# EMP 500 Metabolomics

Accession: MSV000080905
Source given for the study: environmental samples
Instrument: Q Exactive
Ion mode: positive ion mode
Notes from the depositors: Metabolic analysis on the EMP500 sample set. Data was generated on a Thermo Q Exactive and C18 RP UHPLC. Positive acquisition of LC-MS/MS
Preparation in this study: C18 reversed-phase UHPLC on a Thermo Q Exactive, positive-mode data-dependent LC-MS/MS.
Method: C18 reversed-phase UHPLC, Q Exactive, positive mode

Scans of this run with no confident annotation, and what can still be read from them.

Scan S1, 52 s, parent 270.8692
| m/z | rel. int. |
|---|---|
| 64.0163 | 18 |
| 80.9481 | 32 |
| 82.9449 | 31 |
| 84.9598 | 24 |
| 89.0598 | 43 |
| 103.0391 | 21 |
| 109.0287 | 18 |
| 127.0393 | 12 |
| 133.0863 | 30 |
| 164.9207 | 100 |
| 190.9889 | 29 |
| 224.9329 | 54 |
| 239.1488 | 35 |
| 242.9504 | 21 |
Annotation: Reads as inorganic or metal-containing ion.

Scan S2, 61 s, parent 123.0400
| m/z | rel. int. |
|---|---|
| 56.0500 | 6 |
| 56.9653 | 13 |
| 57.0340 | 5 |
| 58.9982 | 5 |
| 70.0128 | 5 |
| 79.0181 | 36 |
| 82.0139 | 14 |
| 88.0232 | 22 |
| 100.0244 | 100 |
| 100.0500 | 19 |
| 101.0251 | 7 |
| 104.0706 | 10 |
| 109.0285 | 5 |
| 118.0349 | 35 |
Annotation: Fragments with one fitting formula: 100.0500 C3H6N3O+, 56.0500 C3H6N+. Formula: undetermined. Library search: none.

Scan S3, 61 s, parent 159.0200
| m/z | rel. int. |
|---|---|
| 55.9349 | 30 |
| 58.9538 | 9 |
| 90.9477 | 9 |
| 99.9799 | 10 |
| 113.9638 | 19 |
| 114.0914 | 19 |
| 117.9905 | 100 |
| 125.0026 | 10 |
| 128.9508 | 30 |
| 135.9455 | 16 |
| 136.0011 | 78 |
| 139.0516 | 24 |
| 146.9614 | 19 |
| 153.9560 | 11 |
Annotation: Reads as inorganic or metal-containing ion.

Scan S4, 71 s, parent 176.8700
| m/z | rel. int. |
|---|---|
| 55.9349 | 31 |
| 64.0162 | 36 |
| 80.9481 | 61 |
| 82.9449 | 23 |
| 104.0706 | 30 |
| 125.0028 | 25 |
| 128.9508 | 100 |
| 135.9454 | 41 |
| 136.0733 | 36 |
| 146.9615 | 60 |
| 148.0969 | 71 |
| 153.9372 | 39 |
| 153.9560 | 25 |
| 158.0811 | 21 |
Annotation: Reads as inorganic or metal-containing ion. This scan alone may not settle the call.

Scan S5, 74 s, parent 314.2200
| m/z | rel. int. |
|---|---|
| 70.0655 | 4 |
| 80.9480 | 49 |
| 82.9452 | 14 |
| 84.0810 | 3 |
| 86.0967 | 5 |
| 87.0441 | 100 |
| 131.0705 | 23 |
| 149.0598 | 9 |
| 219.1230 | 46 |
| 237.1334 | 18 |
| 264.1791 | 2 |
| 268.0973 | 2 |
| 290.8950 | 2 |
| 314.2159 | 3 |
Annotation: Fragments with one fitting formula: 87.0441 C4H7O2+. Formula: undetermined. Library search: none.

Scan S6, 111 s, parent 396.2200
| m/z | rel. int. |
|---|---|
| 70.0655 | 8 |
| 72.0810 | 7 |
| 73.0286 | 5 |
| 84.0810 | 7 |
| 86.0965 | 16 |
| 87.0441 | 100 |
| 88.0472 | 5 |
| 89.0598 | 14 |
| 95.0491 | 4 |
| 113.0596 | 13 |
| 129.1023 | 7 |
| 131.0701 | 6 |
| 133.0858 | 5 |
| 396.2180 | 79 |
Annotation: Ranked ion formulas (unconfirmed): C21H34NO4S+, score 0.82. The first would be C21H33NO4S as [M+H]+. If C21H34NO4S+: fragment formulas: 131.0701 C6H11O3+, 113.0596 C6H9O2+, 95.0491 C6H7O+, 87.0441 C4H7O2+, 86.0965 C5H12N+, 84.0810 C5H10N+, 73.0286 C3H5O2+, 72.0810 C4H10N+, 70.0655 C4H8N+. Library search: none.

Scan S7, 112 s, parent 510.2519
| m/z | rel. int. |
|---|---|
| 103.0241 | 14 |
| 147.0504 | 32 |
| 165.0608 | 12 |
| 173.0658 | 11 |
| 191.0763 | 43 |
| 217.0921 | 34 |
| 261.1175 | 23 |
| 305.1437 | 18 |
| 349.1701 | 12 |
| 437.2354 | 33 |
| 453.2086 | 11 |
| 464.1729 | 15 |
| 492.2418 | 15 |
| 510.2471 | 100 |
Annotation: Precursor loses H2O to 492.2418. Formula: undetermined. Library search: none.

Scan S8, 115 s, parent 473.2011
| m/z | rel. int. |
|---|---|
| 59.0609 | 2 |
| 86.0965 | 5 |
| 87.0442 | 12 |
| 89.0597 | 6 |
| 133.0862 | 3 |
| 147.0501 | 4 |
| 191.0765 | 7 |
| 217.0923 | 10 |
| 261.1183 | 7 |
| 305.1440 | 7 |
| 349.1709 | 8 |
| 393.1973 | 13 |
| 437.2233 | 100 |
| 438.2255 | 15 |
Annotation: Fragments with one fitting formula: 89.0597 C4H9O2+, 87.0442 C4H7O2+, 86.0965 C5H12N+. Formula: undetermined. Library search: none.

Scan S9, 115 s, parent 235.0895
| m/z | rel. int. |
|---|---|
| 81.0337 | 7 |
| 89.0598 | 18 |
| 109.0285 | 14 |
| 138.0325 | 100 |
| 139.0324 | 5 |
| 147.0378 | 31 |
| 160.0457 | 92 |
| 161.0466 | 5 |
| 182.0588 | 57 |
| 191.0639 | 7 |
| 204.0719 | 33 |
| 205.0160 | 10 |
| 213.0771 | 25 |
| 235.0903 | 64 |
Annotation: Fragments with one fitting formula: 81.0337 C5H5O+. Formula: undetermined. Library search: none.

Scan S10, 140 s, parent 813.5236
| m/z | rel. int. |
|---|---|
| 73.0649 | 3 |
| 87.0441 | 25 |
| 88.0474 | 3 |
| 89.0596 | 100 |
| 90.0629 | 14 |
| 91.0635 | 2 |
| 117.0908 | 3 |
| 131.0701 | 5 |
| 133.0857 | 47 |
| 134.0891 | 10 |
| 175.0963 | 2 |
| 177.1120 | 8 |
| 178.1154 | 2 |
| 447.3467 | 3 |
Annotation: C36H78NO18+; most likely C36H74O18 as [M+NH4]+. No structure assigned. What was isolated is the M+1 isotope of that ion.

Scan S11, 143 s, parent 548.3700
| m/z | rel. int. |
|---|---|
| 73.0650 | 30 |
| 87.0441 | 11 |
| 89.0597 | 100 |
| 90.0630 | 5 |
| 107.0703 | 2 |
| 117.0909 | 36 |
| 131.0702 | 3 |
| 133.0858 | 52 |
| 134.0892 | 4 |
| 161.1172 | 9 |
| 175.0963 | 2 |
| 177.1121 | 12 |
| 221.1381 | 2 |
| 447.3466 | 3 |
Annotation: Ranked ion formulas (unconfirmed): C28H55NO7P+, score 0.58; C30H50N3O6+, score 0.14. The first would be C28H54NO7P as [M+H]+. If C28H55NO7P+: fragments: 161.1172 C8H17O3+, 117.0909 C6H13O2+, 87.0441 C4H7O2+, 73.0650 C4H9O+. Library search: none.

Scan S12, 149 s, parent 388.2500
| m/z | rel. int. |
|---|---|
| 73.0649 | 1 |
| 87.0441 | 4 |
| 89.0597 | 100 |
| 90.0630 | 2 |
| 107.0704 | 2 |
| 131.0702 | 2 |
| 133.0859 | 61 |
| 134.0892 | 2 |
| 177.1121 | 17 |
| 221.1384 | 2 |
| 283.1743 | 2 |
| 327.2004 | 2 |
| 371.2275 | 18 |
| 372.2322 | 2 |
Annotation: Fragments with one fitting formula: 89.0597 C4H9O2+. Possible markers: 89.0597 (polyethylene glycol unit). Ranked ion formulas (unconfirmed): C20H38NO4S+, score 0.11. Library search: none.

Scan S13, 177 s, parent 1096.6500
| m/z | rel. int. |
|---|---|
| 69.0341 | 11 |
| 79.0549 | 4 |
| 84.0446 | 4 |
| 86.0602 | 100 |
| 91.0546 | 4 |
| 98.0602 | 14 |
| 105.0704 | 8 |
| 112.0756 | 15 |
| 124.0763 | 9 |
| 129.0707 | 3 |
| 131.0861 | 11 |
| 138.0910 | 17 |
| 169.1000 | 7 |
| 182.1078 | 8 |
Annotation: Best ion formula, uncertain: C52H90N9O16+.
Assigned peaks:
69.0341 = C4H5O+
84.0446 = C4H6NO+
86.0602 = C4H8NO+
98.0602 = C5H8NO+
105.0704 = C8H9+
112.0756 = C6H10NO+
124.0763 = C7H10NO+
131.0861 = C10H11+
138.0910 = C8H12NO+
Structure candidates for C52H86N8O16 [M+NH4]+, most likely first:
CCC(C)CC(C)CCCCCCCCC(=O)NC1CC(O)C(O)NC(=O)C2C(O)CCN2C(=O)C(C(O)CCN(C)C)NC(=O)C(C(O)C(O)c2ccc(O)cc2)NC(=O)C2CC(O)CN2C(=O)C(C(C)O)NC1=O: 14%
something else: 86%

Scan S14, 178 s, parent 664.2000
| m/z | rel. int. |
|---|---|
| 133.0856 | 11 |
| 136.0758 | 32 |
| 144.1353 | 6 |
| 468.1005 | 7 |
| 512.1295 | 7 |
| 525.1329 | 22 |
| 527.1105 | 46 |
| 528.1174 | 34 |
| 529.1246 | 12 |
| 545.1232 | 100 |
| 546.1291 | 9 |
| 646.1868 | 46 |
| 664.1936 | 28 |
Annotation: Fragments with one fitting formula: 136.0758 C8H10NO+. Possible markers: 136.0758 (tyrosine immonium). Formula: undetermined. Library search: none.

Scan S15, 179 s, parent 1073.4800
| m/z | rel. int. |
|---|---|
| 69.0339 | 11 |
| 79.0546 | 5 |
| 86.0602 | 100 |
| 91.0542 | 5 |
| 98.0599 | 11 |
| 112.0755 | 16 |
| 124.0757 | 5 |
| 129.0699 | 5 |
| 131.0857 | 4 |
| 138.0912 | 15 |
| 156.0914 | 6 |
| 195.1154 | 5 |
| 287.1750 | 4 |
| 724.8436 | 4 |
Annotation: Fragments with one fitting formula: 138.0912 C8H12NO+, 112.0755 C6H10NO+, 98.0599 C5H8NO+, 86.0602 C4H8NO+, 79.0546 C6H7+, 69.0339 C4H5O+. Formula: undetermined. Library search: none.

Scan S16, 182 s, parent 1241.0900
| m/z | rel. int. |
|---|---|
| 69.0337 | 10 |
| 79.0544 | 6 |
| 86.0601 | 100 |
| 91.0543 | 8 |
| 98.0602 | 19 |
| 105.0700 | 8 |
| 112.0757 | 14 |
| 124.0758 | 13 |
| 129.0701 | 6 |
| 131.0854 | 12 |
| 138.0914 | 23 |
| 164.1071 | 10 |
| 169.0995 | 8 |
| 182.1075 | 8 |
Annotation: Fragments with one fitting formula: 164.1071 C10H14NO+, 138.0914 C8H12NO+, 131.0854 C10H11+, 129.0701 C10H9+, 124.0758 C7H10NO+, 112.0757 C6H10NO+, 105.0700 C8H9+, 98.0602 C5H8NO+, 91.0543 C7H7+, 86.0601 C4H8NO+, 79.0544 C6H7+, 69.0337 C4H5O+. Formula: undetermined. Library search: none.

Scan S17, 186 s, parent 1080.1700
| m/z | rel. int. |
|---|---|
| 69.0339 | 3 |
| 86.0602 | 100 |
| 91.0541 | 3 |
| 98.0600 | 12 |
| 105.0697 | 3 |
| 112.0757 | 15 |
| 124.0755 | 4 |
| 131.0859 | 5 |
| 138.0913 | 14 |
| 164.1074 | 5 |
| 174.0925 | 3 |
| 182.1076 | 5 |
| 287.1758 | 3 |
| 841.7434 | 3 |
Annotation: Fragments with one fitting formula: 138.0913 C8H12NO+, 112.0757 C6H10NO+, 98.0600 C5H8NO+, 86.0602 C4H8NO+. Formula: undetermined. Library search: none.

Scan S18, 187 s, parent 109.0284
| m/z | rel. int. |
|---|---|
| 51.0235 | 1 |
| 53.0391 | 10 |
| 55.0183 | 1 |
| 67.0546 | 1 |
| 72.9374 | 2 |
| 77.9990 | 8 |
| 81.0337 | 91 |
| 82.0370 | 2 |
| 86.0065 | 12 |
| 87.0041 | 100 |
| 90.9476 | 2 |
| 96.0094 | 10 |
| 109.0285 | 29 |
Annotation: The ion is C6H5O2+.

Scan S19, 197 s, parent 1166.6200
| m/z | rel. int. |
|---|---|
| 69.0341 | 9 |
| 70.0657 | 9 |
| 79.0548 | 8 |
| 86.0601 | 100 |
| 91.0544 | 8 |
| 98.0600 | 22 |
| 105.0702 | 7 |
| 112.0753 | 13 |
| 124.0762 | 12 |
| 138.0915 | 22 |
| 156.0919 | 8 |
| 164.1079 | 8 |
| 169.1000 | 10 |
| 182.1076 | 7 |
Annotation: Fragments with one fitting formula: 138.0915 C8H12NO+, 124.0762 C7H10NO+, 112.0753 C6H10NO+, 105.0702 C8H9+, 98.0600 C5H8NO+, 91.0544 C7H7+, 86.0601 C4H8NO+, 79.0548 C6H7+, 70.0657 C4H8N+, 69.0341 C4H5O+. Formula: undetermined. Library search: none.

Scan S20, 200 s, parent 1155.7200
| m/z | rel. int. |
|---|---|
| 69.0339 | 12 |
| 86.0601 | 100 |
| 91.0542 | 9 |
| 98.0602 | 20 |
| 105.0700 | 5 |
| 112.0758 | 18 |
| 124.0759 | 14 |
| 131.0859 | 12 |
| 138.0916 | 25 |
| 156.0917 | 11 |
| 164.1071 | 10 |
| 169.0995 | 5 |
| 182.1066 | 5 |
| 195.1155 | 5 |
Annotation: Best ion formula, uncertain: C56H95N14O12+. Another ion of the same compound would help confirm this.
Assigned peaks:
69.0339 = C4H5O+
86.0601 = C4H8NO+
91.0542 = C7H7+
98.0602 = C5H8NO+
105.0700 = C8H9+
112.0758 = C6H10NO+
124.0759 = C7H10NO+
131.0859 = C10H11+
138.0916 = C8H12NO+
164.1071 = C10H14NO+

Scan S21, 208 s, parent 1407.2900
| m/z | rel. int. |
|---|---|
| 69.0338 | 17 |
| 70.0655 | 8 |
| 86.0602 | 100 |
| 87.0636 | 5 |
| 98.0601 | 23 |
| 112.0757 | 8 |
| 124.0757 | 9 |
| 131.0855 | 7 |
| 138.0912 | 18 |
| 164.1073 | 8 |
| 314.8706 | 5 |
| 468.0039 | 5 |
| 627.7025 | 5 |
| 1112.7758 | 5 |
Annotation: Fragments with one fitting formula: 164.1073 C10H14NO+, 138.0912 C8H12NO+, 131.0855 C10H11+, 124.0757 C7H10NO+, 112.0757 C6H10NO+, 98.0601 C5H8NO+, 86.0602 C4H8NO+, 70.0655 C4H8N+, 69.0338 C4H5O+. Formula: undetermined. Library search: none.

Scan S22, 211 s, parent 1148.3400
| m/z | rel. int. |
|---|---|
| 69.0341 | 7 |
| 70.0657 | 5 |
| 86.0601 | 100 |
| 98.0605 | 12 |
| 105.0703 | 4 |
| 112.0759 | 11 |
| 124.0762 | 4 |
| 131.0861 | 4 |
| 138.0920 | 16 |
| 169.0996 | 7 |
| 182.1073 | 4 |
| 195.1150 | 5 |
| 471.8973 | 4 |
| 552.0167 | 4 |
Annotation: Fragments with one fitting formula: 112.0759 C6H10NO+, 98.0605 C5H8NO+, 86.0601 C4H8NO+, 70.0657 C4H8N+, 69.0341 C4H5O+. Formula: undetermined. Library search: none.

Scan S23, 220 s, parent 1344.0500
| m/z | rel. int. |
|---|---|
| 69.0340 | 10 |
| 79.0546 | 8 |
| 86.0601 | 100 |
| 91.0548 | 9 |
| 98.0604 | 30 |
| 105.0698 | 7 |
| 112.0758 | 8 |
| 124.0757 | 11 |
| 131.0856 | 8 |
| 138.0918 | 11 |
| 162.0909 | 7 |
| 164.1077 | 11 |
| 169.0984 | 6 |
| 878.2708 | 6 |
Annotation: Fragments with one fitting formula: 138.0918 C8H12NO+, 131.0856 C10H11+, 124.0757 C7H10NO+, 112.0758 C6H10NO+, 105.0698 C8H9+, 98.0604 C5H8NO+, 91.0548 C7H7+, 86.0601 C4H8NO+, 79.0546 C6H7+, 69.0340 C4H5O+. Formula: undetermined. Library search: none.

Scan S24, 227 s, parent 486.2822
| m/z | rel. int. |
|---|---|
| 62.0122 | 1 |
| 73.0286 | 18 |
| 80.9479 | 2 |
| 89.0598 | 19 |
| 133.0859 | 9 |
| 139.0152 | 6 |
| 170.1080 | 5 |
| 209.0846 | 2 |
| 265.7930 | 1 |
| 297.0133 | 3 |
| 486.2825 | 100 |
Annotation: Best ion formula, uncertain: C26H41NNaO6+. Another ion of the same compound would help confirm this.
Assigned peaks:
73.0286 = C3H5O2+
486.2825 = C26H41NNaO6+ (precursor)

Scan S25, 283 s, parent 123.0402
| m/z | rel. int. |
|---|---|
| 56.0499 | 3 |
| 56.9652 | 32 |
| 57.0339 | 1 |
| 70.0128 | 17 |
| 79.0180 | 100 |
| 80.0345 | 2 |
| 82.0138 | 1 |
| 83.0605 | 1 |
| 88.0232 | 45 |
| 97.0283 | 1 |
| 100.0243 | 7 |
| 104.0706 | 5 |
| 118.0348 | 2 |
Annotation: Best ion formula, uncertain: C2H7N2O4+. Possibly formed in the source. Some main peaks are unassigned, so the spectrum may be mixed.

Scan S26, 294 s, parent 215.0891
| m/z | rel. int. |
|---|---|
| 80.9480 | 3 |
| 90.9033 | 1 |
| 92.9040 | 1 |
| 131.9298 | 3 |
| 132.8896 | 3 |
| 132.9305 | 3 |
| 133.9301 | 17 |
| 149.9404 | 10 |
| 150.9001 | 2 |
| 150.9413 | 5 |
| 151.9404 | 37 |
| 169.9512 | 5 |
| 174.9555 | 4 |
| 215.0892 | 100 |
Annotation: Reads as inorganic or metal-containing ion.

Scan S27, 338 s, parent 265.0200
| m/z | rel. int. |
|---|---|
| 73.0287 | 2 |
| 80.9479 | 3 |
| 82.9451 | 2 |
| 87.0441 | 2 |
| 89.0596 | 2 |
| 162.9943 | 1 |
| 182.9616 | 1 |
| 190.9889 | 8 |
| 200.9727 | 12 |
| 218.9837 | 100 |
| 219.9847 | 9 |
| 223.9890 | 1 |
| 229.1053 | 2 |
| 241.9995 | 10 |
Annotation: Reads as inorganic or metal-containing ion.

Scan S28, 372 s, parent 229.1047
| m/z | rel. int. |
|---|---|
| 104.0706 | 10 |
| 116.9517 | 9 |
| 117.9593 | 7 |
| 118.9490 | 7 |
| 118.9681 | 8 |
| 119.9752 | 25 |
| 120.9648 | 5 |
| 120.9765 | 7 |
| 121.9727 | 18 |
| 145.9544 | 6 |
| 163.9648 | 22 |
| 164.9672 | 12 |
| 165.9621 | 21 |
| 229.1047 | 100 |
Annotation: Fragments with one fitting formula: 104.0706 C4H10NO2+. Formula: undetermined. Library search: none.

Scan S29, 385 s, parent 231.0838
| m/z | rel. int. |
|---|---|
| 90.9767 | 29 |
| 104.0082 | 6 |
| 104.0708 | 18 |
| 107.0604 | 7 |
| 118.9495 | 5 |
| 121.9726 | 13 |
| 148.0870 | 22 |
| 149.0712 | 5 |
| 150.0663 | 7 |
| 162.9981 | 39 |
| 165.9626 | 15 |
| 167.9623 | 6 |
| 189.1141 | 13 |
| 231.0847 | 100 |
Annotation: Fragments with one fitting formula: 148.0870 C8H10N3+, 107.0604 C6H7N2+. Formula: undetermined. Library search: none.
